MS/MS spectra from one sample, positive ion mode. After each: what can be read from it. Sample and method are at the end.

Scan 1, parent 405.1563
387.149/9972
386.238/10000
373.139/7410
359.154/6992 "C20H23O6+ (loss of CH2O2)"
327.129/6697
299.133/6725
211.114/5906 "C15H15O+ (loss of C6H10O7)"
137.061/5851 "C8H9O2+"
119.087/6224 "C9H11+"
109.066/7935 "C7H9O+"
107.087/6937 "C8H11+"
95.050/5800 "C6H7O+"
93.071/5810 "C7H9+"
81.071/6058 "C6H9+"
ID: C21H25O8+; most likely C21H24O8 as [M+H]+. No structure assigned. (p = 0.82). Retention time: 320 s.

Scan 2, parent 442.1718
425.139/8377
407.128/10000
393.119/7328
379.140/8999
347.114/9011 "C18H19O7+ (loss of C2H9NO3)"
231.103/7453 "C14H15O3+"
173.097/7541 "C12H13O+"
163.076/8560 "C10H11O2+"
119.087/7607 "C9H11+"
109.066/8679 "C7H9O+"
99.045/8134 "C5H7O2+"
95.050/8477 "C6H7O+"
83.050/8543 "C5H7O+"
69.035/7423 "C4H5O+"
ID: Composition C20H28NO10+; not identified further. (p = 1.00). Retention time: 323 s.

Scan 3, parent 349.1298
332.153/6003
331.160/6865
331.122/5405
317.114/10000
303.126/6752 "C17H19O5+ (loss of CH2O2)"
289.114/5388
285.151/4927
271.100/5044
243.102/6137
229.123/6040 "C15H17O2+ (loss of C3H4O5)"
215.108/6383 "C14H15O2+ (loss of C4H6O5)"
201.092/5336 "C13H13O2+ (loss of C5H8O5)"
173.097/5485 "C12H13O+ (loss of C6H8O6)"
157.102/4931 "C12H13+ (loss of C6H8O7)"
ID: Ion formula probably C18H21O7+. (p = 0.75). Retention time: 324 s.

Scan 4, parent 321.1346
304.122/5888
303.129/7355
289.120/10000
275.132/7691 "C16H19O4+ (loss of CH2O2)"
261.120/5367
257.118/5728 "C16H17O3+ (loss of CH2O2 + H2O)"
243.101/5651
229.123/7448 "C15H17O2+ (loss of C2H4O4)"
215.108/9587 "C14H15O2+ (loss of C3H6O4)"
201.092/6183 "C13H13O2+ (loss of C4H8O4)"
187.113/6622 "C13H15O+ (loss of C4H6O5)"
182.028/7856
173.097/6028 "C12H13O+ (loss of C5H8O5)"
145.102/5847
ID: C17H21O6+; most likely C17H20O6 as [M+H]+. No structure assigned. (p = 0.93). Retention time: 324 s.

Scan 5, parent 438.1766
438.183/8291 "precursor"
421.150/8712
420.169/10000 "C21H26NO8+ (loss of H2O)"
406.155/7312 "C20H24NO8+ (loss of CH4O)"
403.138/7764
361.133/7726 "C19H21O7+ (loss of C2H7NO2)"
227.108/7831 "C15H15O2+"
135.081/8343
123.082/7590
109.066/8758 "C7H9O+"
107.087/8087 "C8H11+"
95.050/8208 "C6H7O+"
93.071/7387 "C7H9+"
83.051/9503 "C5H7O+"
ID: Ion formula probably C21H28NO9+. (p = 0.57). Retention time: 324 s.

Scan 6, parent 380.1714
380.174/9165 "precursor"
363.151/10000
362.164/6504 "C19H24NO6+ (loss of H2O)"
345.136/4280 "C19H21O6+ (loss of H2O + NH3)"
317.141/5703 "C18H21O5+ (loss of CH5NO2)"
257.118/5420 "C16H17O3+ (loss of C3H9NO4)"
229.123/4709 "C15H17O2+ (loss of C4H9NO5)"
215.108/5269 "C14H15O2+ (loss of C5H11NO5)"
208.171/4551 "C13H22NO+ (loss of C6H4O6)"
201.092/4795 "C13H13O2+ (loss of C6H13NO5)"
173.097/4883 "C12H13O+"
157.102/4219 "C12H13+"
138.056/5688
109.066/4492 "C7H9O+"
ID: Composition C19H26NO7+; not identified further. (p = 1.00). Retention time: 327 s.

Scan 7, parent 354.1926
354.194/10000 "precursor"
294.172/7822 "C16H24NO4+ (loss of C2H4O2)"
262.146/2239 "C15H20NO3+ (loss of C3H8O3)"
234.150/1780 "C14H20NO2+ (loss of C4H8O4)"
203.108/2272 "C13H15O2+ (loss of C5H13NO4)"
202.124/2358 "C13H16NO+ (loss of C5H12O5)"
175.113/1837 "C12H15O+ (loss of C6H13NO5)"
173.097/1589 "C12H13O+ (loss of C6H15NO5)"
166.087/1580 "C9H12NO2+ (loss of C9H16O4)"
161.097/1890 "C11H13O+ (loss of C7H15NO5)"
119.087/1873 "C9H11+"
95.087/4780 "C7H11+"
88.041/5737 "C3H6NO2+"
80.051/2791 "C5H6N+"
ID: C18H28NO6+; most likely C18H27NO6 as [M+H]+. No structure assigned. (p = 0.87). Retention time: 334 s.

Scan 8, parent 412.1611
395.136/6516 "C19H23O9+ (loss of NH3)"
377.162/9779
331.157/7108
317.141/6644 "C18H21O5+ (loss of CH5NO4)"
289.109/7267 "C16H17O5+ (loss of C3H9NO4)"
245.119/6670 "C15H17O3+ (loss of C4H9NO6)"
231.103/6593 "C14H15O3+ (loss of C5H11NO6)"
229.088/6577 "C14H13O3+ (loss of C5H13NO6)"
215.108/6706 "C14H15O2+ (loss of C5H11NO7)"
173.097/6629 "C12H13O+"
109.066/7741 "C7H9O+"
95.050/7025 "C6H7O+"
83.050/6680 "C5H7O+"
82.066/10000
ID: Ion formula probably C19H26NO9+. (p = 0.54). Retention time: 336 s.

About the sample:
Listed for the study as a whole: Synechococcus, environmental samples
Mass spectrometer: Q Exactive
Method: Pos mode, MS2
Material: marine DOM
Data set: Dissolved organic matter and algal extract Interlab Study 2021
Keywords: Marine water, Phytoplankton
Repository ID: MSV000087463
